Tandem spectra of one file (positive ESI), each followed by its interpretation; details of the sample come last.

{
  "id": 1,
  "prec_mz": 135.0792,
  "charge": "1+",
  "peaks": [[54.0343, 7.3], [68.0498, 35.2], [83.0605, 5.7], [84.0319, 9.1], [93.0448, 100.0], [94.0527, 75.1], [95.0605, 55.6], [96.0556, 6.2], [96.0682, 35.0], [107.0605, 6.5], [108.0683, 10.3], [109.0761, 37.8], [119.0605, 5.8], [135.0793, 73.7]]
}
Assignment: Composition C9H11O+; not identified further. This scan alone may not settle the call. Much of the strong signal is not assigned to this ion. Observed at 340 s.

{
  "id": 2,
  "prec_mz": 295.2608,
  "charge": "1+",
  "peaks": [[57.0704, 48.9, "C4H9+"], [67.0546, 37.7, "C5H7+"], [69.0702, 100.0, "C5H9+"], [71.0858, 36.9, "C5H11+"], [81.0700, 81.2, "C6H9+"], [83.0857, 88.6, "C6H11+"], [95.0856, 96.8, "C7H11+"], [97.1012, 78.1, "C7H13+"], [109.1014, 62.0, "C8H13+"], [121.1014, 44.7, "C9H13+"], [133.1013, 36.1, "C10H13+"], [135.1171, 41.8, "C10H15+"], [245.2265, 57.9, "C18H29+ (loss of CH6O2)"], [263.2363, 41.3, "C18H31O+ (loss of CH4O)"]]
}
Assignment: A weak lead: FA 18:1;O methyl ester, C19H36O3, [M+H-H2O]+. Observed at 340 s.

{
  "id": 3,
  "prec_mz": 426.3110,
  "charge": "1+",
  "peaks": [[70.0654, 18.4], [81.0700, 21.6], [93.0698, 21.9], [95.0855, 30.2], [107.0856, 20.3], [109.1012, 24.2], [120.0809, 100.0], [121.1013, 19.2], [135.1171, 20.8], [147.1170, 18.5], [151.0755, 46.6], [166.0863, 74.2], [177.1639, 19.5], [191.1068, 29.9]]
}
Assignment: Fragments with one fitting formula: 135.1171 C10H15+, 70.0654 C4H8N+. Commonly read as 70.0654 (proline immonium), though other structures fit. Tentative formulas, best first: C26H40N3O2+ (score 0.11, explains 100%). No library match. Observed at 342 s.

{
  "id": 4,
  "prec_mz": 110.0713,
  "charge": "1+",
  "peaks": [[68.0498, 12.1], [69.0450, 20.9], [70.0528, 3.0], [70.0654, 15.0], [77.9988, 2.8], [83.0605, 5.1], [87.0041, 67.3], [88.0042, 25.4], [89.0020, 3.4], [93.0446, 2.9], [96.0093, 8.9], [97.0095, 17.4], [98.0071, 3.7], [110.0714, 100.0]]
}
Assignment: Composition C5H8N3+; not identified further. This scan alone may not settle the call. Observed at 343 s.

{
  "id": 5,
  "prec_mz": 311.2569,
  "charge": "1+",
  "peaks": [[67.0546, 26.1, "C5H7+"], [69.0702, 22.9, "C5H9+"], [71.0858, 100.0, "C5H11+"], [81.0700, 53.4, "C6H9+"], [83.0856, 18.9, "C6H11+"], [95.0855, 49.3, "C7H11+"], [99.0804, 85.3, "C6H11O+"], [107.0856, 18.2, "C8H11+"], [109.1013, 25.9, "C8H13+"], [121.1013, 20.9, "C9H13+"], [135.1170, 18.7, "C10H15+"], [147.1170, 45.8, "C11H15+"], [261.2210, 20.2, "C18H29O+ (loss of CH6O2)"], [279.2312, 54.2, "C18H31O2+ (loss of CH4O)"]]
}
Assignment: A weak lead: FA 18:2;O methyl ester, C19H34O3, [M+H]+. Observed at 343 s.

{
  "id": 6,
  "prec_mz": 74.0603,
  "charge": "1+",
  "peaks": [[56.0500, 46.0, "C3H6N+ (loss of H2O)"], [57.0340, 3.9, "C3H5O+ (loss of NH3)"], [58.0291, 2.4, "C2H4NO+ (loss of CH4)"], [74.0603, 100.0, "C3H8NO+ precursor"]]
}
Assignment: C3H8NO+; most likely C3H7NO as [M+H]+. No structure assigned. Observed at 343 s.
Chance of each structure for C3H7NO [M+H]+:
- Aminoacetone, CC(=O)CN: 0.42
- Acetone oxime, CC(C)=NO: 0.06
- N-Methylacetamide, CNC(C)=O: 0.03
- 3-Aminopropanal, NCCC=O: 0.03
- not listed: 0.46

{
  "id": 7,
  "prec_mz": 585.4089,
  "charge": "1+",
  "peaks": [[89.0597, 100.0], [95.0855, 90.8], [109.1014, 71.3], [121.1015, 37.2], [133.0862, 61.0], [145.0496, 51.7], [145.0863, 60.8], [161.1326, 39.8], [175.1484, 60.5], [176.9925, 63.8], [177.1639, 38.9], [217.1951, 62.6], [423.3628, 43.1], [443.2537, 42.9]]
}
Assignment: Fragments with one fitting formula: 121.1015 C9H13+, 109.1014 C8H13+, 89.0597 C4H9O2+. Commonly read as 89.0597 (polyethylene glycol unit), though other structures fit. Tentative formulas, best first: C31H57N2O8+ (score 0.12, explains 94%). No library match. Observed at 343 s.

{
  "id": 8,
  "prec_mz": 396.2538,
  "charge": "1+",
  "peaks": [[57.0704, 6.4, "C4H9+"], [69.0701, 3.3, "C5H9+"], [144.0811, 4.9, "C10H10N+"], [202.1228, 6.0, "C13H16NO+"], [296.1280, 4.1, "C18H18NO3+"], [323.1632, 4.1, "C21H23O3+ (loss of C4H11N)"], [324.1588, 9.9, "C20H22NO3+ (loss of C5H12)"], [340.1905, 29.4, "C21H26NO3+ (loss of C4H8)"], [341.1939, 8.7], [352.1914, 3.6, "C22H26NO3+ (loss of C3H8)"], [379.2263, 7.2, "C25H31O3+ (loss of NH3)"], [380.2228, 19.3, "C24H30NO3+ (loss of CH4)"], [381.2253, 9.9], [396.2535, 100.0, "C25H34NO3+ precursor"]]
}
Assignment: Ion formula probably C25H34NO3+. Observed at 344 s.

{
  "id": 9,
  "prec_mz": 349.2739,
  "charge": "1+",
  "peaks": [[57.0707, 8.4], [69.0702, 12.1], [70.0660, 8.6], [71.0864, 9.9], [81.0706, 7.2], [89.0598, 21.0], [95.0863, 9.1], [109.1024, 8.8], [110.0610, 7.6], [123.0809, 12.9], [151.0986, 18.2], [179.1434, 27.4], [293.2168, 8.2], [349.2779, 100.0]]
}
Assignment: Fragments with one fitting formula: 109.1024 C8H13+, 95.0863 C7H11+, 89.0598 C4H9O2+, 81.0706 C6H9+, 71.0864 C5H11+, 70.0660 C4H8N+, 69.0702 C5H9+, 57.0707 C4H9+. Commonly read as 89.0598 (polyethylene glycol unit), 70.0660 (proline immonium), though other structures fit. Formula: undetermined. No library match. Observed at 345 s.

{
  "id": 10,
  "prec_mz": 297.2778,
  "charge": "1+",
  "peaks": [[57.0704, 70.6, "C4H9+"], [69.0702, 94.5, "C5H9+"], [71.0858, 58.6, "C5H11+"], [81.0700, 89.6, "C6H9+"], [83.0857, 96.3, "C6H11+"], [95.0855, 95.8, "C7H11+"], [97.1012, 88.5, "C7H13+"], [107.0856, 52.6, "C8H11+"], [109.1013, 55.2, "C8H13+"], [121.1013, 86.1, "C9H13+"], [135.1171, 89.6, "C10H15+"], [149.1326, 65.6, "C11H17+"], [247.2418, 100.0, "C18H31+ (loss of CH6O2)"], [265.2523, 62.8, "C18H33O+ (loss of CH4O)"]]
}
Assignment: A weak lead: FA 18:1 methyl ester, C19H36O2, [M+H]+. Observed at 345 s.

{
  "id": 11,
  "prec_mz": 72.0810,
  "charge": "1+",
  "peaks": [[54.0344, 2.5], [55.0183, 2.5], [55.0547, 11.7, "C4H7+ (loss of NH3)"], [56.0500, 7.4, "C3H6N+ (loss of CH4)"], [57.0578, 3.9], [58.0296, 0.6], [72.0811, 100.0, "C4H10N+ precursor"]]
}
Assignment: C4H10N+; most likely C4H9N as [M+H]+. No structure assigned. Observed at 346 s.
Chance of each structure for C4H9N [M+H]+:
- Pyrrolidine, C1CCNC1: 0.26
- 3-Buten-1-amine, C=CCCN: 0.08
- cyclopropyl(methanidyl)azanium, [CH2-][NH2+]C1CC1: 0.03
- not listed: 0.63

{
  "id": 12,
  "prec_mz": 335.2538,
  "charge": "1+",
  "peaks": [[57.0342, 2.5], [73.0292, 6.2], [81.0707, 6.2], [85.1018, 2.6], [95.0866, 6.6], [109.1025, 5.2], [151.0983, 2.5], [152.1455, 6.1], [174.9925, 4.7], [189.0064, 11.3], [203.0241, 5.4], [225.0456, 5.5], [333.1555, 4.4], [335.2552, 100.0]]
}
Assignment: Composition C19H36NaO3+; not identified further. Another ion of the same compound would help confirm this. Observed at 347 s.

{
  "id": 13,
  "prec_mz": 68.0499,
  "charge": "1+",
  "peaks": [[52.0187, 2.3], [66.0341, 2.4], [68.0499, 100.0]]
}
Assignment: C4H6N+; most likely C4H5N as [M+H]+. No structure assigned. Observed at 348 s.

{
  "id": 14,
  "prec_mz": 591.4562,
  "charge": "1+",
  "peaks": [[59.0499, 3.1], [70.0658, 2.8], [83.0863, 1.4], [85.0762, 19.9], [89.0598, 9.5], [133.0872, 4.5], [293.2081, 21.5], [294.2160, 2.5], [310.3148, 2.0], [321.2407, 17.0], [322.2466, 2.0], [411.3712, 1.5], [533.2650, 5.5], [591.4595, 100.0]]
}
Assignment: Fragments with one fitting formula: 89.0598 C4H9O2+, 85.0762 C4H9N2+, 83.0863 C6H11+, 70.0658 C4H8N+, 59.0499 C3H7O+. Commonly read as 89.0598 (polyethylene glycol unit), though other structures fit. Tentative formulas, best first: C31H63N2O8+ (score 0.10, explains 87%). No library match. Observed at 348 s.

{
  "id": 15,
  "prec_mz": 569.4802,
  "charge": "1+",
  "peaks": [[69.0702, 74.4, "C5H9+"], [81.0701, 60.2, "C6H9+"], [83.0857, 78.1, "C6H11+"], [95.0855, 65.8, "C7H11+"], [97.1013, 100.0, "C7H13+"], [109.1013, 44.9, "C8H13+"], [111.1169, 49.3, "C8H15+"], [121.1012, 54.3, "C9H13+"], [135.1171, 52.4, "C10H15+"], [161.1326, 36.4, "C12H17+"], [217.1952, 57.7, "C16H25+"], [235.2055, 54.3, "C16H27O+"], [253.2162, 49.0, "C16H29O2+"], [263.2367, 36.5, "C18H31O+"]]
}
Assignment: C34H65O6+; most likely C34H64O6 as [M+H]+. No structure assigned. Observed at 348 s.

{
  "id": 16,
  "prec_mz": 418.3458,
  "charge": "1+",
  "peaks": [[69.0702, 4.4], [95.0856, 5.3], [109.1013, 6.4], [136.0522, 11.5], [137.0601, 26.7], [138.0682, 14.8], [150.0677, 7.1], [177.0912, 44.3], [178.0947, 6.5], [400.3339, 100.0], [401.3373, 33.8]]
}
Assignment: Losses from the precursor: H2O to 400.3339. Tentative formulas, best first: C25H44N3O2+ (score 0.27, explains 93%). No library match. Observed at 350 s.

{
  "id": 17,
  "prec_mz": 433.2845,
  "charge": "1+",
  "peaks": [[188.1075, 27.8, "C12H14NO+"], [203.1178, 24.8, "C12H15N2O+"], [214.1228, 9.2, "C14H16NO+"], [216.1395, 85.1, "C14H18NO+"], [217.1432, 15.3], [231.1491, 52.6, "C14H19N2O+"], [232.1522, 9.3], [258.1847, 8.9, "C17H24NO+"], [375.2067, 30.1, "C24H27N2O2+ (loss of C4H10)"], [376.2094, 8.9], [377.2223, 23.1, "C24H29N2O2+ (loss of C4H8)"], [417.2541, 52.5, "C27H33N2O2+ (loss of CH4)"], [418.2575, 45.9], [433.2852, 100.0, "C28H37N2O2+ precursor"]]
}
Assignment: Likely CCOc1ccc2c(c1)C(C)=CC(C)(C)N2c1cc(OCC)cc2c1NC(C)(C)C=C2C (C28H36N2O2, [M+H]+). Likely class: Quinolines and derivatives. Observed at 351 s.
Chance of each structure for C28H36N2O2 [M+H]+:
- CCOc1ccc2c(c1)C(C)=CC(C)(C)N2c1cc(OCC)cc2c1NC(C)(C)C=C2C: 0.72
- not listed: 0.28

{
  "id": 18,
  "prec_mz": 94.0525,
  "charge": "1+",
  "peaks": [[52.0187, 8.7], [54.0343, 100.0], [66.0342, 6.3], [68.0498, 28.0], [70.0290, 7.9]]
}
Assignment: Fragments with one fitting formula: 66.0342 C4H4N+, 54.0343 C3H4N+, 52.0187 C3H2N+. Formula: undetermined. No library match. Observed at 352 s.

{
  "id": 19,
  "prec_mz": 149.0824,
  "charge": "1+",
  "peaks": [[67.0294, 100.0, "C3H3N2+ (loss of C4H6N2)"], [107.0604, 5.5, "C6H7N2+ (loss of CH2N2)"], [108.0684, 12.7], [109.0765, 7.1, "C6H9N2+ (loss of CN2)"], [110.0715, 5.0, "C5H8N3+ (loss of C2HN)"], [111.0792, 8.3], [122.0714, 4.9, "C6H8N3+ (loss of HCN)"], [149.0822, 10.3, "C7H9N4+ precursor"]]
}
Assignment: C7H9N4+; most likely C7H8N4 as [M+H]+. No structure assigned. Observed at 352 s.
Chance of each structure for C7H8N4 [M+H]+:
- (2,6-dimethylpyrimidin-4-yl)cyanamide, Cc1cc(NC#N)nc(C)n1: 0.22
- (4,6-Dimethylpyrimidin-2-yl)cyanamide, Cc1cc(C)nc(NC#N)n1: 0.14
- 5,7-dimethyl-[1,2,4]triazolo[1,5-a]pyrimidine, Cc1cc(C)n2ncnc2n1: 0.10
- not listed: 0.54

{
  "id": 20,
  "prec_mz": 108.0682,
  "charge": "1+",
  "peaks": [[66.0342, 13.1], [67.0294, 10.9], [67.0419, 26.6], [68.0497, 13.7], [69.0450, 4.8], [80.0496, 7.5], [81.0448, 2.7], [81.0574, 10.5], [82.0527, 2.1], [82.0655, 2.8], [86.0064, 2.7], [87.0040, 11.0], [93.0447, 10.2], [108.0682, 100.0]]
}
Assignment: Losses from the precursor: HCN to 81.0574. Fragments with one fitting formula: 69.0450 C3H5N2+, 68.0497 C4H6N+, 67.0294 C3H3N2+, 66.0342 C4H4N+. Formula: undetermined. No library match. Observed at 353 s.

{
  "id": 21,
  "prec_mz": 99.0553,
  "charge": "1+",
  "peaks": [[55.0547, 6.3], [56.0500, 33.0, "C3H6N+ (loss of HNCO)"], [57.0452, 19.4, "C2H5N2+ (loss of C2H2O)"], [58.0292, 11.4, "C2H4NO+ (loss of C2H3N)"], [58.0530, 23.1], [58.0656, 13.2], [59.0608, 13.7], [72.0447, 69.7, "C3H6NO+ (loss of HCN)"], [72.0685, 26.0], [72.0810, 5.8], [81.0449, 20.1, "C4H5N2+ (loss of H2O)"], [82.0653, 44.7], [85.0397, 19.1, "C3H5N2O+ (loss of CH2)"], [99.0553, 100.0, "C4H7N2O+ precursor"]]
}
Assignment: C4H7N2O+; most likely C4H6N2O as [M+H]+. No structure assigned. Observed at 354 s.

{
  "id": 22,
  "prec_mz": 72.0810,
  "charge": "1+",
  "peaks": [[54.0344, 2.0], [55.0184, 2.4], [55.0547, 11.5, "C4H7+ (loss of NH3)"], [56.0500, 7.8, "C3H6N+ (loss of CH4)"], [57.0578, 3.9], [72.0811, 100.0, "C4H10N+ precursor"]]
}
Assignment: C4H10N+; most likely C4H9N as [M+H]+. No structure assigned. Observed at 356 s.
Chance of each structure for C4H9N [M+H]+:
- Pyrrolidine, C1CCNC1: 0.26
- 3-Buten-1-amine, C=CCCN: 0.08
- cyclopropyl(methanidyl)azanium, [CH2-][NH2+]C1CC1: 0.03
- not listed: 0.63

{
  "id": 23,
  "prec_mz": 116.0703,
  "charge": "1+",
  "peaks": [[56.0500, 6.4, "C3H6N+ (loss of C2H4O2)"], [59.0370, 10.2], [59.0609, 6.7], [60.0449, 9.0, "C2H6NO+ (loss of C3H4O)"], [70.0654, 100.0, "C4H8N+ pyrrolinium (proline/pyrrolidine immonium)"], [72.0811, 34.1, "C4H10N+ (loss of CO2)"], [73.0763, 11.3], [74.0967, 7.1], [75.0555, 15.3], [77.0137, 6.7], [98.0965, 24.4], [100.0393, 6.3, "C4H6NO2+ (loss of CH4)"], [100.1121, 21.9], [116.0707, 16.0, "C5H10NO2+ precursor"]]
}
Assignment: Likely Proline, O=C(O)C1CCCN1 (C5H9NO2, [M+H]+). Likely class: Carboxylic acids and derivatives. Observed at 357 s.
Chance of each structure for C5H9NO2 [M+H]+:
- Proline, O=C(O)C1CCCN1: 0.71
- 2-(prop-1-enylamino)acetic acid, CC=CNCC(=O)O: 0.05
- not listed: 0.24

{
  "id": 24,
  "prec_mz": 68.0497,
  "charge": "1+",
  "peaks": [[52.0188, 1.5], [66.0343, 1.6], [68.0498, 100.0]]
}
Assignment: C4H6N+; most likely C4H5N as [M+H]+. No structure assigned. Observed at 358 s.

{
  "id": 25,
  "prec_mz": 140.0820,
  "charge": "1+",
  "peaks": [[58.0292, 12.2, "C2H4NO+ (loss of C4H6N2)"], [71.0606, 5.2, "C3H7N2+ (loss of C3H3NO)"], [95.0603, 8.1, "C5H7N2+ (loss of CH3NO)"], [97.0761, 6.3, "C5H9N2+ (loss of HNCO)"], [98.0713, 100.0, "C4H8N3+ (loss of C2H2O)"], [99.0553, 17.6, "C4H7N2O+ (loss of C2H3N)"], [99.0746, 5.9], [113.9638, 11.8], [116.9720, 33.0], [118.9675, 8.4], [122.0714, 57.0, "C6H8N3+ (loss of H2O)"], [123.0750, 5.0], [131.9745, 7.1], [140.0820, 47.6, "C6H10N3O+ precursor"]]
}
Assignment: C6H10N3O+; most likely C6H9N3O as [M+H]+. No structure assigned. Observed at 360 s.

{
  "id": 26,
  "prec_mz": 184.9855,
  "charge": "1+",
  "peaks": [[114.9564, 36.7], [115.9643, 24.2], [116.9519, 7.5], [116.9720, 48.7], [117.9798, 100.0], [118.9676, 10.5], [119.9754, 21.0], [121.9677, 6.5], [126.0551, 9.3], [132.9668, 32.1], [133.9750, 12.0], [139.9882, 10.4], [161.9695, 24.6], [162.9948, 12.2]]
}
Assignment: Likely inorganic or metal-containing ion. Observed at 361 s.

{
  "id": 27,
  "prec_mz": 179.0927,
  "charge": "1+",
  "peaks": [[68.0498, 4.7, "C4H6N+"], [95.0604, 24.4, "C5H7N2+ (loss of C3H4N2O)"], [96.0556, 5.7, "C4H6N3+ (loss of C4H5NO)"], [97.0760, 4.6, "C5H9N2+ (loss of C3H2N2O)"], [110.0714, 7.1, "C5H8N3+ (loss of C3H3NO)"], [112.0870, 5.2, "C5H10N3+ (loss of C3HNO)"], [116.9720, 5.7], [120.0558, 5.8, "C6H6N3+ (loss of C2H5NO)"], [136.0872, 6.4, "C7H10N3+ (loss of HNCO)"], [137.0824, 100.0, "C6H9N4+ (loss of C2H2O)"], [138.0859, 7.1], [138.1028, 6.9], [139.0979, 4.7], [179.0928, 15.5, "C8H11N4O+ precursor"]]
}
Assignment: C8H11N4O+; most likely C8H10N4O as [M+H]+. No structure assigned. Observed at 362 s.

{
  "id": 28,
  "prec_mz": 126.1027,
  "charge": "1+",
  "peaks": [[58.0656, 16.7, "C3H8N+ (loss of C3H4N2)"], [59.0608, 37.1, "C2H7N2+ (loss of C4H5N)"], [68.0498, 36.1, "C4H6N+ (loss of C2H6N2)"], [70.0654, 42.1, "C4H8N+ (loss of C2H4N2)"], [81.0448, 12.6, "C4H5N2+ (loss of C2H7N)"], [82.0652, 18.9, "C5H8N+ (loss of CH4N2)"], [83.0605, 35.3, "C4H7N2+ (loss of C2H5N)"], [84.0557, 15.8, "C3H6N3+ (loss of C3H6)"], [84.0808, 16.0, "C5H10N+ (loss of CH2N2)"], [85.0761, 61.5, "C4H9N2+ (loss of C2H3N)"], [86.0839, 15.2], [109.0761, 49.8, "C6H9N2+ (loss of NH3)"], [111.0917, 89.2], [126.1027, 100.0, "C6H12N3+ precursor"]]
}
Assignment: Composition C6H12N3+; not identified further. Observed at 362 s.

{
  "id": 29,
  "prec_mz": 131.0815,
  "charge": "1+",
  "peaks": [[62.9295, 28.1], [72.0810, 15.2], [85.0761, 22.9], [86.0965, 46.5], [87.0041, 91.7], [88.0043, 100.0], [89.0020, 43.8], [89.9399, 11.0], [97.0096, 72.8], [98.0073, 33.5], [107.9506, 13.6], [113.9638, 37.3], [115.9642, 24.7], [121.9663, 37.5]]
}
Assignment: Composition C5H11N2O2+; not identified further. This scan alone may not settle the call. Much of the strong signal is not assigned to this ion. Observed at 363 s.

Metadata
Species: Mus musculus
Mass spectrometer: Q-Exactive
Preparation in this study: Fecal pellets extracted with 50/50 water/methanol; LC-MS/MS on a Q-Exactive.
This injection: cage: 11; latitude and longitude as deposited: 32.84 N, 117.26 W; extract: 50/50 water/methanol; dose: 4 weeks; treatment: room air control; medium: high-fat diet; time: collection 1; material: feces; genotype: LDLR knockout; setting: On counter
Data set: Mouse Fecal Metabolites
